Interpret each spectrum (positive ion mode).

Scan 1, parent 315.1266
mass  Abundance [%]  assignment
237.0942  2
211.0772  4
151.0666  1
151.0414  4
150.0651  10
149.0618  100  C9H9O2+
106.0385  3
105.0352  37  C7H5O+
95.0507  1
Annotation: [M+H]+ of C18H18O5; probably Diethylene glycol dibenzoate, O=C(OCCOCCOC(=O)c1ccccc1)c1ccccc1 or a near isomer. RT 3.2 min.
Structure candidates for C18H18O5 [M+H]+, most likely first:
Diethylene glycol dibenzoate, O=C(OCCOCCOC(=O)c1ccccc1)c1ccccc1 0.48
other 0.52

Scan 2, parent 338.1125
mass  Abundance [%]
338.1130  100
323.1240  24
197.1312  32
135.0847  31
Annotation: Ion formula probably C18H18NaO5+. What was isolated is the M+1 isotope of that ion. RT 3.2 min.

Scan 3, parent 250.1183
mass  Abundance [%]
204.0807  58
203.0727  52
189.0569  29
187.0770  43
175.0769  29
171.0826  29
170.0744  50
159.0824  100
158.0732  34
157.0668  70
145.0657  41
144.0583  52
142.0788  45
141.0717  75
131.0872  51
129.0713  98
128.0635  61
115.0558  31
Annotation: Ion formula probably C14H17O4+. What was isolated is the M+1 isotope of that ion. RT 3.3 min.

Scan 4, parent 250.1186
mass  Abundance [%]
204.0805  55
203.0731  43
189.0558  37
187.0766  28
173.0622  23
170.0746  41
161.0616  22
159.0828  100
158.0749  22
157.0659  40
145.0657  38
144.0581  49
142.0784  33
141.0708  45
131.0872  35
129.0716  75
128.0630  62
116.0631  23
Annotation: Ion formula probably C14H17O4+. What was isolated is the M+1 isotope of that ion. RT 3.3 min.

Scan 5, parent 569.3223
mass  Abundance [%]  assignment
569.3222  100  C24H50NaO13+ (precursor)
361.1662  1
329.1330  1
325.2000  1
325.1636  1
324.1538  1
323.1508  5
307.1544  2
305.1343  1
268.1642  1
267.1591  7
251.1263  1
250.1166  2
249.1155  17  C14H17O4+
219.1037  1  C13H15O3+
207.1056  1
167.0719  1
148.0060  1
Annotation: Tentatively dodecaethylene glycol, OCCOCCOCCOCCOCCOCCOCCOCCOCCOCCOCCOCCO or a related isomer (C24H50O13, [M+Na]+). Another ion of the same compound would help confirm this. RT 3.3 min.

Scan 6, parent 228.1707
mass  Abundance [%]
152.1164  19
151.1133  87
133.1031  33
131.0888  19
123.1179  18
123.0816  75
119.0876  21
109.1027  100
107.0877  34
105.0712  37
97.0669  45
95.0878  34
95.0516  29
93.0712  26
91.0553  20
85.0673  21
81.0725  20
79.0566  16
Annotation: Likely formula C13H22O3 ([M+H]+, ion C13H23O3+). What was isolated is the M+1 isotope of that ion. RT 3.4 min.

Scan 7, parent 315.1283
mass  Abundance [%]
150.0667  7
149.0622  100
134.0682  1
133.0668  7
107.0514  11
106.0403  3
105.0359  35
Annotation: Candidate ion formulas, none certain: C16H19N4OS+, score 0.37; C18H20ClN2O+, score 0.10. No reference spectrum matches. RT 3.7 min.

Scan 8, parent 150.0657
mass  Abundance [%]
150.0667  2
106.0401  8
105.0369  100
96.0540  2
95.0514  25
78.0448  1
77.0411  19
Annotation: Ion formula probably C7H8N3O+. This scan alone may not settle the call. Much of the strong signal is not assigned to this ion. RT 3.7 min.

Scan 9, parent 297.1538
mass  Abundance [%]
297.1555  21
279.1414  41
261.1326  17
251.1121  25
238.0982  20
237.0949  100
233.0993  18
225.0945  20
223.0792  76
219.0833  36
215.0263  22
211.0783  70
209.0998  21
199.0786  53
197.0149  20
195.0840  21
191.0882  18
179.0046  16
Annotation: Reads as metal adduct ion. RT 3.8 min.

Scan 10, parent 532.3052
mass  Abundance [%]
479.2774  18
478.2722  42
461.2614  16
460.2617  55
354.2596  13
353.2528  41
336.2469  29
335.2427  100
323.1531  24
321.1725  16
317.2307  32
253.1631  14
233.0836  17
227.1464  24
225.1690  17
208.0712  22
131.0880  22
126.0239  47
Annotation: Mass differences fit 3 H2O to 478.2722. No confident formula. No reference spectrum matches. RT 3.9 min.

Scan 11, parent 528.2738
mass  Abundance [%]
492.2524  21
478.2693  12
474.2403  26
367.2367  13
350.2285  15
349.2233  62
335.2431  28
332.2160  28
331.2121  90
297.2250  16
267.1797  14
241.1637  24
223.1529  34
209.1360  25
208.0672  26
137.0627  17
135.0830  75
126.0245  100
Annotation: Mass differences fit 2 H2O to 492.2524, 3 H2O to 474.2403. No confident formula. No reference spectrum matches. RT 3.9 min.

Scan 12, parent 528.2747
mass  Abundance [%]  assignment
474.2428  24  C25H36N3O4S+ loss of 3 H2O
353.2537  22
349.2224  47
335.2426  25
332.2133  21
331.2141  96
241.1626  20
223.1506  39
209.1361  39  C13H21S+
208.0671  29
197.1356  20
181.0533  22  C6H13O4S+
177.1153  37
137.0620  33
135.0835  77  C6H15OS+
133.0892  50
126.0245  100
89.0631  57
Annotation: Ion formula probably C25H42N3O7S+. The call may need more than this one scan. RT 3.9 min.

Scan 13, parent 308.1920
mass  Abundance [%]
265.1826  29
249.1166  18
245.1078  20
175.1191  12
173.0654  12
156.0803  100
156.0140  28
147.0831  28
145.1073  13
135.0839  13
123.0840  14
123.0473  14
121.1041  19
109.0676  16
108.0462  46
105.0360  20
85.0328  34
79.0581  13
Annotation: Mass differences fit C3H9N to 249.1166. No confident formula. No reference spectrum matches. RT 4.0 min.

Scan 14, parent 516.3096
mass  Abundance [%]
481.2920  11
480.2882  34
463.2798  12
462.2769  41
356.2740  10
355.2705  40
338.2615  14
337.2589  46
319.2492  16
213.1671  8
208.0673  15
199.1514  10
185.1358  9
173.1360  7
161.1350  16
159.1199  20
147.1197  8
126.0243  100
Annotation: Mass differences fit 2 H2O to 480.2882, 3 H2O to 462.2769. No confident formula. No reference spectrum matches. RT 4.2 min.

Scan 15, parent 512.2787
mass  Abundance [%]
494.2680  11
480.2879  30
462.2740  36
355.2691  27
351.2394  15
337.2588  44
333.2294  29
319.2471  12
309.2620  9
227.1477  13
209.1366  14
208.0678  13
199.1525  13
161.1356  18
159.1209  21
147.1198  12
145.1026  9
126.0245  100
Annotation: Mass differences fit H2O to 494.2680. Candidate ion formulas, none certain: C25H42N3O6S+, score 0.13. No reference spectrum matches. RT 4.3 min.

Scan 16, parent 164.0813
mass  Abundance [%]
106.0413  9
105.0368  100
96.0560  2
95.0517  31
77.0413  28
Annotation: Ion formula probably C10H11O2+. What was isolated is the M+1 isotope of that ion. RT 4.5 min.

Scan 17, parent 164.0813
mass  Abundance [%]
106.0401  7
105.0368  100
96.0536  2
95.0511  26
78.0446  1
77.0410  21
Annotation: Ion formula probably C10H11O2+. What was isolated is the M+1 isotope of that ion. RT 4.5 min.

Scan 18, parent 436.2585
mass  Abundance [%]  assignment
433.2640  37
433.2249  56
419.2377  53
319.1565  54  C18H23O5+
315.2385  77
298.2313  31
297.2259  100
279.2144  74  C14H31O5+
245.1452  30
231.1229  46  C11H19O5+
227.1321  50
213.1176  39
161.1337  58  C12H17+
159.1203  69
157.0887  35
149.0618  35  C9H9O2+
147.1192  33  C11H15+
125.0969  27  C8H13O+
Annotation: Composition C20H38NO9+; not identified further. This scan alone may not settle the call. RT 4.6 min.

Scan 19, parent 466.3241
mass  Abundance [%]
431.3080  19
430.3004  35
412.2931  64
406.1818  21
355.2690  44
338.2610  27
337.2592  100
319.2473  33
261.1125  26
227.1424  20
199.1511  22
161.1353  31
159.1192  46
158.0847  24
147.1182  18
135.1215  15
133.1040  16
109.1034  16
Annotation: Mass differences fit 2 H2O to 430.3004, 3 H2O to 412.2931. By mass alone: 109.1034 C8H13+. No confident formula. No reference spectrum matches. RT 4.6 min.

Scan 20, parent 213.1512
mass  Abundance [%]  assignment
150.0658  8
149.0618  43
135.1180  3
131.0862  3
119.0874  3
106.0390  13
105.0711  3
105.0354  100  C7H5O+
95.0883  9
95.0502  14  C6H7O+
93.0735  3
91.0551  5  C7H7+
81.0726  7
79.0571  3
77.0405  9  C6H5+
Annotation: Composition C12H21O3+; not identified further. This scan alone may not settle the call. RT 4.7 min.

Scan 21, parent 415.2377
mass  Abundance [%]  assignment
415.2359  38  C21H35O8+ (precursor)
227.1281  35  C12H19O4+
209.1206  12
189.1143  56  C9H17O4+
171.1044  33
149.0614  32  C9H9O2+
135.0815  19  C9H11O+
133.1022  13  C10H13+
126.1017  13
125.0969  100  C8H13O+
123.0824  11  C8H11O+
107.0867  29  C8H11+
105.0693  10  C8H9+
105.0369  13
98.1055  11
97.1024  45  C7H13+
93.0713  11  C7H9+
83.0874  26  C6H11+
Annotation: Ion formula probably C21H35O8+. RT 4.8 min.

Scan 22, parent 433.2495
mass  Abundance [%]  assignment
416.2438  4
415.2387  22  C21H35O8+ loss of H2O
397.2273  18  C21H33O7+ loss of 2 H2O
246.1438  6
245.1410  57  C12H21O5+
235.1362  6  C14H19O3+
228.1338  9
227.1301  100  C12H19O4+
189.1139  43  C9H17O4+
175.1136  5  C12H15O+
171.1034  25  C9H15O3+
153.0921  5  C9H13O2+
149.0614  4  C9H9O2+
135.0822  7  C9H11O+
125.0975  46  C8H13O+
107.0870  8  C8H11+
97.1027  19  C7H13+
83.0871  5  C6H11+
Annotation: Ion formula probably C21H37O9+. RT 4.9 min.

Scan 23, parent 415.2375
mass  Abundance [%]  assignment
415.2375  28  C21H35O8+ (precursor)
227.1299  48  C12H19O4+
189.1144  41  C9H17O4+
175.1144  7  C12H15O+
171.1034  36  C9H15O3+
153.0923  11  C9H13O2+
149.1377  6
149.0617  6  C9H9O2+
147.1195  5
143.1076  8  C8H15O2+
135.0819  8  C9H11O+
133.1010  10  C10H13+
126.0999  8
125.0975  100  C8H13O+
107.0871  19  C8H11+
97.1027  53  C7H13+
83.0873  18  C6H11+
81.0714  5  C6H9+
Annotation: Ion formula probably C21H35O8+. RT 4.9 min.

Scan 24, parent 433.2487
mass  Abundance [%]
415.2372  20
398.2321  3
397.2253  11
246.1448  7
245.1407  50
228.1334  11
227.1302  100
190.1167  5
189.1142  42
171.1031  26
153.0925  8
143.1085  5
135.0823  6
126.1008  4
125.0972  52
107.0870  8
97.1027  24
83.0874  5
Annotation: Probably not a sample metabolite as such: magnesium adduct ion, MgC18H39N3O5S+. RT 4.9 min.

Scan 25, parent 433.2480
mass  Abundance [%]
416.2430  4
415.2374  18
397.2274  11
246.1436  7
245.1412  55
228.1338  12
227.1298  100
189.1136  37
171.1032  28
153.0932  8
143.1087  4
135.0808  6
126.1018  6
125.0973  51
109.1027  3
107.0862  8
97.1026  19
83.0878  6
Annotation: Probably not a sample metabolite as such: magnesium adduct ion, MgC18H39N3O5S+. RT 4.9 min.

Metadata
Source: Homo sapiens
Acquired on: maXis
Preparation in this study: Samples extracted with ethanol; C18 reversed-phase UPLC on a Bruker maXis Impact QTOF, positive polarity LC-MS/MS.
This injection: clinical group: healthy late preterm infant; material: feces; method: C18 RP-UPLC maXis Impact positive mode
